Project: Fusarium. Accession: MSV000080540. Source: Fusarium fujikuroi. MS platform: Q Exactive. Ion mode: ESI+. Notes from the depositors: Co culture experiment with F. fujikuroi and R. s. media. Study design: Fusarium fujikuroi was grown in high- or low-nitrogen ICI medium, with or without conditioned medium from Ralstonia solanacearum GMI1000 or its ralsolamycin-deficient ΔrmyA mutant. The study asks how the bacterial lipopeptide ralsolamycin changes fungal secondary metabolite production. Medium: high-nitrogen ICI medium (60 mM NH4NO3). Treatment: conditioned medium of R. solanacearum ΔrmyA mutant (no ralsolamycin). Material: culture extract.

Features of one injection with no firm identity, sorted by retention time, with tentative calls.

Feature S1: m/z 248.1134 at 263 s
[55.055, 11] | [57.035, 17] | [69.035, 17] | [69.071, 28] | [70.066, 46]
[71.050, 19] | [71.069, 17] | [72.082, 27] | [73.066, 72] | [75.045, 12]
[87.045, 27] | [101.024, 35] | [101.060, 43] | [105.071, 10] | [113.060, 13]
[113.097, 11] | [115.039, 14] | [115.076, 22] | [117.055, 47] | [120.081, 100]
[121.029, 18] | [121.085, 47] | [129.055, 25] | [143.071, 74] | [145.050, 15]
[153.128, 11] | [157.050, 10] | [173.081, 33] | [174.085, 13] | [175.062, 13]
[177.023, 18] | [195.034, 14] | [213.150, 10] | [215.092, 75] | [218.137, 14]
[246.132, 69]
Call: Precursor loses C2H5NO2 to 173.081, C3H9NO2 to 157.050, C6H8O6 to 72.082. Ranked ion formulas (unconfirmed): C10H18NO6+, score 0.67. Top candidate: [M+H]+ of C10H17NO6. Assuming C10H18NO6+: fragment formulas: 175.062 C7H11O5+, 173.081 C8H13O4+, 157.050 C7H9O4+, 145.050 C6H9O4+, 129.055 C6H9O3+, 121.029 C7H5O2+, 120.081 C8H10N+, 117.055 C5H9O3+, 115.076 C6H11O2+, 115.039 C5H7O3+, 113.097 C7H13O+, 113.060 C6H9O2+, 105.071 C8H9+, 101.060 C5H9O2+, 101.024 C4H5O3+, 87.045 C4H7O2+, 75.045 C3H7O2+, 73.066 C4H9O+, 72.082 C4H10N+, 71.050 C4H7O+, 70.066 C4H8N+, 69.071 C5H9+, 69.035 C4H5O+, 57.035 C3H5O+, 55.055 C4H7+.

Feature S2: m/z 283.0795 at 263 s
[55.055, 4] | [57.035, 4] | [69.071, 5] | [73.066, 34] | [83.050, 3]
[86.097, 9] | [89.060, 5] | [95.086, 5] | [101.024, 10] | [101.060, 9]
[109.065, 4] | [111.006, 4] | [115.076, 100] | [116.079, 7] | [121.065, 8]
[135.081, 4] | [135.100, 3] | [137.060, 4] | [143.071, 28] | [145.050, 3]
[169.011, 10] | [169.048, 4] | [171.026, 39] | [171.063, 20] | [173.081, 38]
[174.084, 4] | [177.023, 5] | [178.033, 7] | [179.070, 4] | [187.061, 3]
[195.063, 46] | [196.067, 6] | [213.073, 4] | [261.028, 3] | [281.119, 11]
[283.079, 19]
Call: Best ion formula, uncertain: C11H16NaO7+. This ion alone may not settle the call.
Fragment ions: 69.071 C5H9+; 73.066 C4H9O+; 89.060 C4H9O2+; 95.086 C7H11+; 101.024 C4H5O3+; 101.060 C5H9O2+; 109.065 C7H9O+; 111.006 C3H4NaO3+; 115.076 C6H11O2+; 121.065 C8H9O+; 137.060 C8H9O2+; 169.011 C5H6NaO5+; 171.026 C5H8NaO5+; 171.063 C6H12NaO4+; 173.081 C8H13O4+; 195.063 C8H12NaO4+ loss of C3H4O3; 283.079 C11H16NaO7+ precursor

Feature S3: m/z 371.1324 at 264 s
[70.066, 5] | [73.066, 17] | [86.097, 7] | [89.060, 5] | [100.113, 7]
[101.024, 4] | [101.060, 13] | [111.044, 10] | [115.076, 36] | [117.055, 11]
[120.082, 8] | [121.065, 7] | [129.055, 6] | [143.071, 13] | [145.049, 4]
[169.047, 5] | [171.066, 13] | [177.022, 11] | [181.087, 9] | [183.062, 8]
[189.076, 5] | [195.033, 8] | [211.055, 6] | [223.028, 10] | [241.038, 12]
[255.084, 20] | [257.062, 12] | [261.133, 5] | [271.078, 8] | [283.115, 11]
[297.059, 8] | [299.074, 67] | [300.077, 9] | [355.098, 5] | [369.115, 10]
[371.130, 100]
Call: By mass alone: 120.082 C8H10N+, 117.055 C5H9O3+, 101.024 C4H5O3+, 100.113 C6H14N+, 89.060 C4H9O2+, 86.097 C5H12N+, 73.066 C4H9O+, 70.066 C4H8N+.

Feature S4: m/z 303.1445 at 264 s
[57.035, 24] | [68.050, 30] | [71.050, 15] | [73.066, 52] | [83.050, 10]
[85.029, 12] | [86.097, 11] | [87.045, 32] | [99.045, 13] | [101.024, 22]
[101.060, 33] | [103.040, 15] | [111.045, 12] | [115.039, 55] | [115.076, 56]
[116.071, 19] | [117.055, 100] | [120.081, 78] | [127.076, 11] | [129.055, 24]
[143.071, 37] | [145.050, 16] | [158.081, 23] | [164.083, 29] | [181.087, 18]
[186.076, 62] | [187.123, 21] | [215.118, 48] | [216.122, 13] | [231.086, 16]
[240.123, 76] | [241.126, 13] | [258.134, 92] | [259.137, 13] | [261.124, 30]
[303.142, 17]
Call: By mass alone: 127.076 C7H11O2+, 120.081 C8H10N+, 117.055 C5H9O3+, 116.071 C5H10NO2+, 115.039 C5H7O3+, 103.040 C4H7O3+, 101.024 C4H5O3+, 99.045 C5H7O2+, 87.045 C4H7O2+, 86.097 C5H12N+, 85.029 C4H5O2+, 83.050 C5H7O+, 73.066 C4H9O+, 71.050 C4H7O+, 68.050 C4H6N+, 57.035 C3H5O+. Possible markers: 120.081 (phenylalanine immonium).

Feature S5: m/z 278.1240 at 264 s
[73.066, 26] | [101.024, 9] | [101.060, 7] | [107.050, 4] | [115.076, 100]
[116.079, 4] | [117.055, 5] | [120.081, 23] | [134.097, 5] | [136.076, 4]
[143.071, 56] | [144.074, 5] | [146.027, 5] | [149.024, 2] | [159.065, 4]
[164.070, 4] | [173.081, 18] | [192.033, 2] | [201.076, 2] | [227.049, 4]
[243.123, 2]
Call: Ranked ion formulas (unconfirmed): C11H20NO7+, score 0.61. Top candidate: [M+H]+ of C11H19NO7. Assuming C11H20NO7+: fragments: 173.081 C8H13O4+, 159.065 C7H11O4+, 134.097 C9H12N+, 120.081 C8H10N+, 117.055 C5H9O3+, 115.076 C6H11O2+, 107.050 C7H7O+, 101.060 C5H9O2+, 101.024 C4H5O3+, 73.066 C4H9O+.

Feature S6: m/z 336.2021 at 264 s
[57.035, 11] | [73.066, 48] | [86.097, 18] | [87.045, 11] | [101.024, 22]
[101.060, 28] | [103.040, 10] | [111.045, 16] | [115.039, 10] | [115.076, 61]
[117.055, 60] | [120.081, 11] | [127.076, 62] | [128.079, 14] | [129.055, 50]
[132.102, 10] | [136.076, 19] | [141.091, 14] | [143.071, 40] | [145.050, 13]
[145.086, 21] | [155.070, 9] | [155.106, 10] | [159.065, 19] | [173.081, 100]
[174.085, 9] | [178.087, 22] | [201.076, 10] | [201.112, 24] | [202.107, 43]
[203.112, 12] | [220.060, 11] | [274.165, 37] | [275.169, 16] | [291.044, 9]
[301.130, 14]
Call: Ranked ion formulas (unconfirmed): C15H30NO7+, score 0.75. Assuming C15H30NO7+: fragments: 274.165 C13H24NO5+, 202.107 C9H16NO4+, 201.112 C10H17O4+, 178.087 C10H12NO2+, 173.081 C8H13O4+, 159.065 C7H11O4+, 155.106 C9H15O2+, 155.070 C8H11O3+, 145.086 C7H13O3+, 145.050 C6H9O4+, 141.091 C8H13O2+, 129.055 C6H9O3+, 127.076 C7H11O2+, 117.055 C5H9O3+, 115.076 C6H11O2+, 115.039 C5H7O3+, 111.045 C6H7O2+, 103.040 C4H7O3+, 101.060 C5H9O2+, 101.024 C4H5O3+, 87.045 C4H7O2+, 73.066 C4H9O+, 57.035 C3H5O+.

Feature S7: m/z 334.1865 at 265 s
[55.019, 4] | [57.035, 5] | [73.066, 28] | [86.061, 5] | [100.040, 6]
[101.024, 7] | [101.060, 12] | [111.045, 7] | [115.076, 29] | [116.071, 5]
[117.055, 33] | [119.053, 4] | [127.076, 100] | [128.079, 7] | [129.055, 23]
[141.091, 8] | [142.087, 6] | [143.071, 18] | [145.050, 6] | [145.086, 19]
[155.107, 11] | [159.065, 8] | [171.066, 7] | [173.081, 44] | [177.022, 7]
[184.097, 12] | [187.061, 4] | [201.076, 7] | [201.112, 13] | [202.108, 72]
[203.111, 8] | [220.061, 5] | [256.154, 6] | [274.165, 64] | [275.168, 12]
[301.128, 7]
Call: Best ion formula, uncertain: C15H28NO7+.
Fragment ions: 55.019 C3H3O+; 57.035 C3H5O+; 73.066 C4H9O+; 86.061 C4H8NO+; 100.040 C4H6NO2+; 101.024 C4H5O3+; 101.060 C5H9O2+; 111.045 C6H7O2+; 115.076 C6H11O2+; 116.071 C5H10NO2+; 117.055 C5H9O3+; 127.076 C7H11O2+; 129.055 C6H9O3+; 141.091 C8H13O2+; 142.087 C7H12NO2+; 145.050 C6H9O4+; 145.086 C7H13O3+; 155.107 C9H15O2+; 159.065 C7H11O4+; 171.066 C8H11O4+; 173.081 C8H13O4+; 184.097 C9H14NO3+; 187.061 C8H11O5+; 201.076 C9H13O5+; 201.112 C10H17O4+; 202.108 C9H16NO4+; 256.154 C13H22NO4+ loss of C2H6O3; 274.165 C13H24NO5+ loss of C2H4O2

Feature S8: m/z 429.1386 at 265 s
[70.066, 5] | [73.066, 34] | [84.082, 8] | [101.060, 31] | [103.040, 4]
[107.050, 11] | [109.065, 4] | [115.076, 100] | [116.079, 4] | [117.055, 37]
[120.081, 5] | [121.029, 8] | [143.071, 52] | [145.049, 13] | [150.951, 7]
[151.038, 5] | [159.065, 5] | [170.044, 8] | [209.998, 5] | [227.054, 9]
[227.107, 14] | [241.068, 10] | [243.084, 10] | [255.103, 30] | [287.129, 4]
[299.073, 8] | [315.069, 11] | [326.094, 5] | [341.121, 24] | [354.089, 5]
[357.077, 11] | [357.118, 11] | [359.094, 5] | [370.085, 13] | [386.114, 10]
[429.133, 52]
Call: By mass alone: 120.081 C8H10N+, 117.055 C5H9O3+, 101.060 C5H9O2+, 84.082 C5H10N+, 73.066 C4H9O+.

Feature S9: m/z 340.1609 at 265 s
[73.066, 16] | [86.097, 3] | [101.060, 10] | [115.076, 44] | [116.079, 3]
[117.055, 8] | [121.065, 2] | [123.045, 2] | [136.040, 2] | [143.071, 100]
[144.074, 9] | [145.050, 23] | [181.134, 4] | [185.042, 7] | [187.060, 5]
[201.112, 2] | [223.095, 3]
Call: By mass alone: 117.055 C5H9O3+, 101.060 C5H9O2+, 73.066 C4H9O+.

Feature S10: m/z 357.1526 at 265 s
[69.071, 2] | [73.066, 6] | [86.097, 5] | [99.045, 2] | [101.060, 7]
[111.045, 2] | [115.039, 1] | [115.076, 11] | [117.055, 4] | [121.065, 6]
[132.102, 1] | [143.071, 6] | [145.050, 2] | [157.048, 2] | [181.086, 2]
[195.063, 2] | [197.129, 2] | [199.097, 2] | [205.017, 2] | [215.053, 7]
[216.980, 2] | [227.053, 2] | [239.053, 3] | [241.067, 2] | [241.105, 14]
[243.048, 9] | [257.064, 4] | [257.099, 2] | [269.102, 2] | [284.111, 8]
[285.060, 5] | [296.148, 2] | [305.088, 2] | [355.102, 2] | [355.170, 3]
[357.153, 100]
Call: By mass alone: 117.055 C5H9O3+, 115.039 C5H7O3+, 101.060 C5H9O2+, 99.045 C5H7O2+, 86.097 C5H12N+, 73.066 C4H9O+, 69.071 C5H9+. Possible markers: 86.097 (leucine or isoleucine immonium).

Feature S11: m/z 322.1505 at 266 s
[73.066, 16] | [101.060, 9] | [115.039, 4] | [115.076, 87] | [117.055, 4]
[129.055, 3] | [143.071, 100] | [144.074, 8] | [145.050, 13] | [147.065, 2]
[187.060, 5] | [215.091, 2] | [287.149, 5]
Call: Best ion formula, uncertain: C13H24NO8+.
Fragment ions: 73.066 C4H9O+; 101.060 C5H9O2+; 115.039 C5H7O3+; 115.076 C6H11O2+; 117.055 C5H9O3+; 145.050 C6H9O4+; 187.060 C8H11O5+

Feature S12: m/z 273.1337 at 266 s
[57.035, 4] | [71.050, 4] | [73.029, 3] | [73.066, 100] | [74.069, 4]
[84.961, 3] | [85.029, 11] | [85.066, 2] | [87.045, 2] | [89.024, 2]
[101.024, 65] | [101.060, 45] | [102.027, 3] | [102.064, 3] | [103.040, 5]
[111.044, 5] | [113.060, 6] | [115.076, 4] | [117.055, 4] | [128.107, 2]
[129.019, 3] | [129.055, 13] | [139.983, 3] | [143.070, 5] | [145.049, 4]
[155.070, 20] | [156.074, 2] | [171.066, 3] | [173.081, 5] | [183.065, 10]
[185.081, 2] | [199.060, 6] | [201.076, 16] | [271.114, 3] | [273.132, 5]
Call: Ranked ion formulas (unconfirmed): C13H21O6+, score 0.81. Top candidate: [M+H]+ of C13H20O6. Assuming C13H21O6+: fragments: 201.076 C9H13O5+, 199.060 C9H11O5+, 183.065 C9H11O4+, 173.081 C8H13O4+, 155.070 C8H11O3+, 129.055 C6H9O3+, 115.076 C6H11O2+, 113.060 C6H9O2+, 111.044 C6H7O2+, 103.040 C4H7O3+, 101.060 C5H9O2+, 101.024 C4H5O3+, 85.029 C4H5O2+, 73.066 C4H9O+, 71.050 C4H7O+.

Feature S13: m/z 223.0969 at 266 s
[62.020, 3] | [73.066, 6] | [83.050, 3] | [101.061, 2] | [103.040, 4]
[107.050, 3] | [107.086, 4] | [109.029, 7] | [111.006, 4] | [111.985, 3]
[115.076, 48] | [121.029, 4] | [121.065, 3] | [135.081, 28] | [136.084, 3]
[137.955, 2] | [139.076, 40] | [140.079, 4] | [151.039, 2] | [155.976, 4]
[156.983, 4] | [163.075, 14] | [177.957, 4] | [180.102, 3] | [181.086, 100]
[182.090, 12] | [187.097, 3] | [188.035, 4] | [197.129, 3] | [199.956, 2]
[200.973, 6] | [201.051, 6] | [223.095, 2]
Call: Likely formula C12H14O4 ([M+H]+, ion C12H15O4+).
Fragment ions: 73.066 C4H9O+; 103.040 C4H7O3+; 107.086 C8H11+; 109.029 C6H5O2+; 115.076 C6H11O2+; 121.029 C7H5O2+; 135.081 C9H11O+ loss of C3H4O3; 139.076 C8H11O2+ loss of C4H4O2; 163.075 C10H11O2+ loss of C2H4O2; 181.086 C10H13O3+ loss of C2H2O; 223.095 C12H15O4+ precursor

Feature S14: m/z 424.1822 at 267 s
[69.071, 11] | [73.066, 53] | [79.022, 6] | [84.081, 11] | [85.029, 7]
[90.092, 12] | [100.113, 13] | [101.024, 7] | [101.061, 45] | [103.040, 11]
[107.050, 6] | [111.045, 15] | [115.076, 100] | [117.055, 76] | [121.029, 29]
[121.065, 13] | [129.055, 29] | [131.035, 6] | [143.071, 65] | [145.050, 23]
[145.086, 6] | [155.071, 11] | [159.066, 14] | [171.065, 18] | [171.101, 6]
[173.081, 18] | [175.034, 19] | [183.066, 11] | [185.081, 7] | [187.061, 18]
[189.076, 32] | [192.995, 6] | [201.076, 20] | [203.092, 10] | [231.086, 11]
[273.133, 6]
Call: Ranked ion formulas (unconfirmed): C17H30NO11+, score 0.53. Assuming C17H30NO11+: main product ions: 273.133 C13H21O6+, 203.092 C9H15O5+, 201.076 C9H13O5+, 189.076 C8H13O5+, 187.061 C8H11O5+, 185.081 C9H13O4+, 183.066 C9H11O4+, 173.081 C8H13O4+, 171.101 C9H15O3+, 171.065 C8H11O4+, 159.066 C7H11O4+, 155.071 C8H11O3+, 145.086 C7H13O3+, 145.050 C6H9O4+, 131.035 C5H7O4+, 129.055 C6H9O3+, 121.065 C8H9O+, 121.029 C7H5O2+, 117.055 C5H9O3+, 115.076 C6H11O2+, 111.045 C6H7O2+, 107.050 C7H7O+, 103.040 C4H7O3+, 101.061 C5H9O2+, 101.024 C4H5O3+, 85.029 C4H5O2+, 73.066 C4H9O+, 69.071 C5H9+.

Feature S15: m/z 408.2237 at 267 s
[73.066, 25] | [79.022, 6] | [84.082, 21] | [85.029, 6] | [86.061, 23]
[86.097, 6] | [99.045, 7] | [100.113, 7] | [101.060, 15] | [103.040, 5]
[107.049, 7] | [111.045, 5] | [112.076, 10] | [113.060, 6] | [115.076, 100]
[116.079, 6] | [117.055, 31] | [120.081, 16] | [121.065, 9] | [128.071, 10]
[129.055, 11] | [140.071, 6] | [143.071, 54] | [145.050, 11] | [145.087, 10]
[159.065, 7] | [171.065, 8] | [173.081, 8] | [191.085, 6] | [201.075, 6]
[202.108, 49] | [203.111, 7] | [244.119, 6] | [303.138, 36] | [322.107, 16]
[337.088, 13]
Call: By mass alone: 120.081 C8H10N+, 117.055 C5H9O3+, 103.040 C4H7O3+, 101.060 C5H9O2+, 100.113 C6H14N+, 99.045 C5H7O2+, 86.097 C5H12N+, 86.061 C4H8NO+, 85.029 C4H5O2+, 84.082 C5H10N+, 73.066 C4H9O+. Possible markers: 120.081 (phenylalanine immonium), 84.082 (lysine or pipecolate immonium). Ranked ion formulas (unconfirmed): C18H34NO9+, score 0.46.

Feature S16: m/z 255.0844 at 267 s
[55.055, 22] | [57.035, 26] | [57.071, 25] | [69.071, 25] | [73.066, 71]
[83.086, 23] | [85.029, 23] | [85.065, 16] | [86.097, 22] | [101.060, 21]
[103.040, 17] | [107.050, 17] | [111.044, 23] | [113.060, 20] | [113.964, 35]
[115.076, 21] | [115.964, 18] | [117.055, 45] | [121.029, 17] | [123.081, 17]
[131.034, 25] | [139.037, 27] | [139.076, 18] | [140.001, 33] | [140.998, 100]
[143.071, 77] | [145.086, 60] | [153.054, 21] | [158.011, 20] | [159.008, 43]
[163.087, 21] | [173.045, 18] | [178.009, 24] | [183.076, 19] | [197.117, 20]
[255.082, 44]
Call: By mass alone: 117.055 C5H9O3+, 103.040 C4H7O3+, 85.029 C4H5O2+, 83.086 C6H11+, 73.066 C4H9O+, 69.071 C5H9+, 57.071 C4H9+, 57.035 C3H5O+, 55.055 C4H7+.
